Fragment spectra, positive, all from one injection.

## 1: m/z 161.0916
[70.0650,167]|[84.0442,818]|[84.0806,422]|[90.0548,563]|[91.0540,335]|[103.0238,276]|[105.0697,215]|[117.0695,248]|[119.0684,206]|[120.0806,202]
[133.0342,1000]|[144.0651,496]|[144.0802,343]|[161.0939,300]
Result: Mass differences fit NH3 to 144.0651. Peaks explained: 144.0651 C6H10NO3+, 90.0548 C3H8NO2+, 84.0806 C5H10N+, 84.0442 C4H6NO+. The ion is C6H13N2O3+. May be an in-source fragment. It comes off at 1.2 min.

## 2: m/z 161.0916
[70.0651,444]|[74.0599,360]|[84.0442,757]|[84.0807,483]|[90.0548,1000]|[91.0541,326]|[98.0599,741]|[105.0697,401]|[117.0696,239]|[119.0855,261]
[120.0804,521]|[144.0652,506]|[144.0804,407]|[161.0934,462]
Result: Mass differences fit NH3 to 144.0652. Ion C6H13N2O3+, likely [M+H]+ of C6H12N2O3; structure open. Likely class: Carboxylic acids and derivatives. Estimated probability 0.70. It comes off at 3.2 min.
Ranked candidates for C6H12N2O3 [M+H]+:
  N5-methylglutamine, CNC(=O)CCC(N)C(=O)O: 16%
  beta-Ala-Ala, CC(NC(=O)CCN)C(=O)O: 4%
  something else: 80%

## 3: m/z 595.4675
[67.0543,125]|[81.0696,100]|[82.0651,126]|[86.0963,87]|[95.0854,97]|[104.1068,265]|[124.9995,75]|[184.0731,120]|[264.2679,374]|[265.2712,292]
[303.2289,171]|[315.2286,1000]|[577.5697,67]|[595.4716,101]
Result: Main product ions: 315.2286 C19H32NaO2+, 303.2289 C18H32NaO2+. [M+Na]+ of C37H64O4; a weak lead is CCCCCC=CCC=CCCCCCCCC(=O)OC(C=CCC=CCCCCCC)CCCCCCC(=O)O or something close to it. Likely class: Fatty Acyls. Estimated probability 0.56. It comes off at 4.3 min.
Ranked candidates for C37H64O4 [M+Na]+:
  CCCCCC=CCC=CCCCCCCCC(=O)OC(C=CCC=CCCCCCC)CCCCCCC(=O)O: 56%
  octadeca-9,12-dienoyloxymethyl octadeca-9,12-dienoate, CCCCCC=CCC=CCCCCCCCC(=O)OCOC(=O)CCCCCCCC=CCC=CCCCCC: 5%
  CCCCCC=CCC=CC(CCCCCCC(=O)O)OC(=O)CCCCCCCC=CCC=CCCCCCC: 4%
  something else: 35%

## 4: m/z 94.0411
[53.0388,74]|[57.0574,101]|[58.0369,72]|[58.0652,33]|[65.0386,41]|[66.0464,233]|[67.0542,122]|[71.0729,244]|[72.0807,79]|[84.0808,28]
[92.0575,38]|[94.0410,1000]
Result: Mass differences fit CO to 66.0464, HCl to 58.0652. By mass alone: 65.0386 C5H5+, 58.0652 C3H8N+, 53.0388 C4H5+. Formula: undetermined. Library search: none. It comes off at 0.4 min.

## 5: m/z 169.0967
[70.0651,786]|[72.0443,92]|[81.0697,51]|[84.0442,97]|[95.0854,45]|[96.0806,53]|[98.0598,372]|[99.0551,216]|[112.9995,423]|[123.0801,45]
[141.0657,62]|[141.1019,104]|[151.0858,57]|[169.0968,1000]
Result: Mass differences fit CO to 141.1019. Fragments: 99.0551 C4H7N2O+, 98.0598 C5H8NO+, 70.0651 C4H8N+. Ion C8H13N2O2+, likely [M+H]+ of C8H12N2O2; structure open. Estimated probability 0.75. It comes off at 5.8 min.
Ranked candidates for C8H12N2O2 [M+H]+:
  Cyclo(-Ala-Pro), CC1N=C(O)C2CCCN2C1=O: 38%
  3-methyl-6-prop-2-enylpiperazine-2,5-dione, C=CCC1NC(=O)C(C)NC1=O: 3%
  something else: 59%

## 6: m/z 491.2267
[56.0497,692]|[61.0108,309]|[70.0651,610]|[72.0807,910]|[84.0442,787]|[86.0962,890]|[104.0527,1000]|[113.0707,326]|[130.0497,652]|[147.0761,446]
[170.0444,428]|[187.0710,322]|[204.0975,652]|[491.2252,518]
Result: Assigned ions: 104.0527 C4H10NS+, 86.0962 C5H12N+, 72.0807 C4H10N+. Ion C19H35N6O7S+, likely [M+H]+ of C19H34N6O7S; structure open. Estimated probability 0.89. It comes off at 1.4 min.
Ranked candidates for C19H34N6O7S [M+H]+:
  CSCCC(NC(=O)CNC(=O)C(N)C(C)C)C(=O)NCC(=O)NC(CCC(N)=O)C(=O)O: 12%
  CSCCC(NC(=O)C(NC(=O)CN)C(C)C)C(=O)NCC(=O)NC(CCC(N)=O)C(=O)O (in silico): 7%
  something else: 81%

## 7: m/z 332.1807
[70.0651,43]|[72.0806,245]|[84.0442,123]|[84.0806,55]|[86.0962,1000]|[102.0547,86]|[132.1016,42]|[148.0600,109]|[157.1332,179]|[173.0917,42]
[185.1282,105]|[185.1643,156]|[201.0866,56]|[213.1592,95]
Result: [M+H]+ of C14H25N3O6; a weak lead is Ala-Glu-Ile, CCC(C)C(NC(=O)C(CCC(=O)O)NC(=O)C(C)N)C(=O)O or something close to it. Estimated probability 0.51. It comes off at 0.6 min.
Ranked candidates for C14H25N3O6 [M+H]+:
  Glu-Ala-Ile, CCC(C)C(NC(=O)C(C)NC(=O)C(N)CCC(=O)O)C(=O)O: 6%
  Ala-Glu-Ile, CCC(C)C(NC(=O)C(CCC(=O)O)NC(=O)C(C)N)C(=O)O: 5%
  something else: 89%

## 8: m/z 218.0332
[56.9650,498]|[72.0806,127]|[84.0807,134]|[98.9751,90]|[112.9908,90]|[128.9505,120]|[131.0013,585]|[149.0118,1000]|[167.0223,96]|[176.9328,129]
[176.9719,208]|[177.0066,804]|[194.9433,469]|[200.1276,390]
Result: Candidate ion formulas, none certain: C4H14NO5P2+ (42% of fragment height). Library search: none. It comes off at 6.6 min.

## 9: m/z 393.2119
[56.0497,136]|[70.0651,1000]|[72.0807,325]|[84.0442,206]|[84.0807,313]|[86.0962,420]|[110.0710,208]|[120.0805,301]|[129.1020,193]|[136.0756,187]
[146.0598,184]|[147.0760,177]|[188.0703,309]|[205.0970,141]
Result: Best ion formula, uncertain: C19H29N4O5+. Another ion of the same compound would help confirm this. Estimated probability 0.78. It comes off at 0.7 min.

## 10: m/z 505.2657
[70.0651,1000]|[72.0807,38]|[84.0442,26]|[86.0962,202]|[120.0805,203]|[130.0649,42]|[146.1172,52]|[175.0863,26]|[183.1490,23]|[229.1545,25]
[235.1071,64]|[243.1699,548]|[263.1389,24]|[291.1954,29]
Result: Best ion formula, uncertain: C25H37N4O7+. A better scan would help confirm this. Estimated probability 0.54. It comes off at 2.5 min.

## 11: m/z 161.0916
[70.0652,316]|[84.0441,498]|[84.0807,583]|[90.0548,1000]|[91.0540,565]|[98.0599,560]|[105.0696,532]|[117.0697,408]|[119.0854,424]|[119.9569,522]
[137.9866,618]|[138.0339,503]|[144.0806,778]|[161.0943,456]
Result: Ion C6H13N2O3+, likely [M+H]+ of C6H12N2O3; structure open. It comes off at 6.0 min.

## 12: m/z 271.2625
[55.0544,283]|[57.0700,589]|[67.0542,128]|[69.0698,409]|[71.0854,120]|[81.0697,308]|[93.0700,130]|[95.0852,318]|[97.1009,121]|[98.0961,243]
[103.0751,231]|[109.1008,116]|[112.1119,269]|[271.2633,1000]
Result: By mass alone: 69.0698 C5H9+, 57.0700 C4H9+, 55.0544 C4H7+. Formula: undetermined. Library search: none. It comes off at 4.9 min.

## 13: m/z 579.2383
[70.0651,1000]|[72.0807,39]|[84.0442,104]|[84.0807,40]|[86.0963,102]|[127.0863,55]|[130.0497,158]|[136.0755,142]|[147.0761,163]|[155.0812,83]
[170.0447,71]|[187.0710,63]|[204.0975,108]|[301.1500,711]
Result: Best ion formula, uncertain: C25H35N6O10+. Likely class: Polypeptides. Estimated probability 0.61. It comes off at 0.8 min.
Ranked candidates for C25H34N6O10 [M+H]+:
  NC(=O)CCC(NC(=O)CNC(=O)C1CCCN1C(=O)C(CC(=O)O)NC(=O)C(N)Cc1ccc(O)cc1)C(=O)O (in silico): 11%
  something else: 89%

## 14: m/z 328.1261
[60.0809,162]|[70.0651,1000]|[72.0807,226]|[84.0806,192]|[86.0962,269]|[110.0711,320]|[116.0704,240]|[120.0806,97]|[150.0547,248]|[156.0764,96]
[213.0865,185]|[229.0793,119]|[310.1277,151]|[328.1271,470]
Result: Ion C12H23KN3O5+, likely [M+K]+ of C12H23N3O5; structure open. Another ion of the same compound would help confirm this. Estimated probability 0.86. It comes off at 0.5 min.

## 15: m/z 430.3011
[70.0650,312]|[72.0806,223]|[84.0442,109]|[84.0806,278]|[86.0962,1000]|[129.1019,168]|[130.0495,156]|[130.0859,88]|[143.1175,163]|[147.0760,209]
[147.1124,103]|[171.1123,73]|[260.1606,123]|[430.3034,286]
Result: [M+H]+ of C20H39N5O5; a weak lead is CCC(C)C(N)C(=O)NC(C(=O)NC(C)C(=O)NC(CCCCN)C(=O)O)C(C)C or something close to it. Likely class: Polypeptides. Estimated probability 0.52. It comes off at 2.0 min.

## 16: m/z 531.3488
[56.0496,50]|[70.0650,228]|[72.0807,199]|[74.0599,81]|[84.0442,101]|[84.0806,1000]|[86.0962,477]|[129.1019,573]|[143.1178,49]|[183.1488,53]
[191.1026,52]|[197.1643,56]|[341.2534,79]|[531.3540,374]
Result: Ion C24H47N6O7+, likely [M+H]+ of C24H46N6O7; structure open. Likely class: Carboxylic acids and derivatives. Estimated probability 0.79. It comes off at 1.2 min.

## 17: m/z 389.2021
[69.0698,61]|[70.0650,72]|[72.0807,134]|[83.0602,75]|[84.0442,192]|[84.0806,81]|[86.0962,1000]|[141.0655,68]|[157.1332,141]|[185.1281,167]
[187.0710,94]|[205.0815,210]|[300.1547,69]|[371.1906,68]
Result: Best ion formula, uncertain: C16H29N4O7+. Another ion of the same compound would help confirm this. Estimated probability 0.78. It comes off at 0.6 min.

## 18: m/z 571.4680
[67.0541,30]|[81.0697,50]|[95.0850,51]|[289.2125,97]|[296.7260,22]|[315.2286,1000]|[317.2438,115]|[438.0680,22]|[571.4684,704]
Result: By mass alone: 95.0850 C7H11+, 81.0697 C6H9+. Candidate ion formulas, none certain: C35H64NaO4+ (88% of fragment height). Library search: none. It comes off at 4.5 min.

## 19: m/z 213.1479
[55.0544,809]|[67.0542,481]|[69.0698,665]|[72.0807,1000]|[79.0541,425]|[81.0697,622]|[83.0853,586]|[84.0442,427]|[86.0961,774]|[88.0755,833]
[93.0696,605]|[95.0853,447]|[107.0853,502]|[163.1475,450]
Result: By mass alone: 81.0697 C6H9+, 69.0698 C5H9+, 55.0544 C4H7+. Formula: undetermined. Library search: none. It comes off at 6.7 min.

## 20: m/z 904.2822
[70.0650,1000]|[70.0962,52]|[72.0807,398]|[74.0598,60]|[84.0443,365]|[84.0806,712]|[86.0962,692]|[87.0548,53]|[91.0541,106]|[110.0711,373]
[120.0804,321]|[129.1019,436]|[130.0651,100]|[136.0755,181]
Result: By mass alone: 86.0962 C5H12N+, 84.0806 C5H10N+, 70.0650 C4H8N+. Possible markers: 86.0962 (leucine or isoleucine immonium), 84.0806 (lysine or pipecolate immonium), 70.0650 (proline immonium). Formula: undetermined. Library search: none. It comes off at 6.0 min.

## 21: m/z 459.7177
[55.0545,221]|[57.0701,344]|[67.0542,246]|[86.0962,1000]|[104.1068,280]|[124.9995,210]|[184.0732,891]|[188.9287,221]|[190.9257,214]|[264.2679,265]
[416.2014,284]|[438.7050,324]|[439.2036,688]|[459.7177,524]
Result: By mass alone: 104.1068 C5H14NO+, 86.0962 C5H12N+, 57.0701 C4H9+. Possible markers: 104.1068 (choline). Formula: undetermined. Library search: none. It comes off at 5.7 min.

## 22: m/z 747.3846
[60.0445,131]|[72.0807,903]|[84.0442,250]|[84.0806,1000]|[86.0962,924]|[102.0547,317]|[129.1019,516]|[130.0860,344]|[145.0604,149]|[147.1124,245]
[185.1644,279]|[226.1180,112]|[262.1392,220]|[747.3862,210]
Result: Main product ions: 86.0962 C5H12N+, 84.0806 C5H10N+. [M+H]+ of C31H54N8O13; a weak lead is CC(C)CC(NC(=O)C(N)C(C)C)C(=O)NC(CO)C(=O)NCC(=O)NC(CCC(=O)O)C(=O)NC(CC(=O)O)C(=O)NC(CCCCN)C(=O)O or something close to it. Estimated probability 0.52. It comes off at 0.6 min.
Ranked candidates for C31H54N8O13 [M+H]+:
  CC(C)CC(NC(=O)C(N)C(C)C)C(=O)NC(CO)C(=O)NCC(=O)NC(CCC(=O)O)C(=O)NC(CC(=O)O)C(=O)NC(CCCCN)C(=O)O: 33%
  something else: 67%

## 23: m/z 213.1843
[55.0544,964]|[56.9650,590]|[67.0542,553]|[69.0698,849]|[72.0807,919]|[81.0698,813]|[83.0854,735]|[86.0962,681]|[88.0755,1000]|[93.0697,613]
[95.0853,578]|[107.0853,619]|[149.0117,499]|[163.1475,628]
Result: By mass alone: 81.0698 C6H9+, 69.0698 C5H9+, 55.0544 C4H7+. Formula: undetermined. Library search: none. It comes off at 7.5 min.

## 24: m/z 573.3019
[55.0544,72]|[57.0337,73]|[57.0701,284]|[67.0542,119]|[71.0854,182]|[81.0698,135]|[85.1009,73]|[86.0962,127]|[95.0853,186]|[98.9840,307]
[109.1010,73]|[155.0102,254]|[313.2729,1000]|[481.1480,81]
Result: By mass alone: 95.0853 C7H11+, 71.0854 C5H11+, 57.0701 C4H9+. Formula: undetermined. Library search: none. It comes off at 5.7 min.

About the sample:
Species: Mus musculus
Acquired on: Q Exactive
Sample: material: stomach tissue; method: C8 reverse phase, positive ESI, Q Exactive Plus, ddMS2
Title: Mice GIMap Stomach Positive
Repository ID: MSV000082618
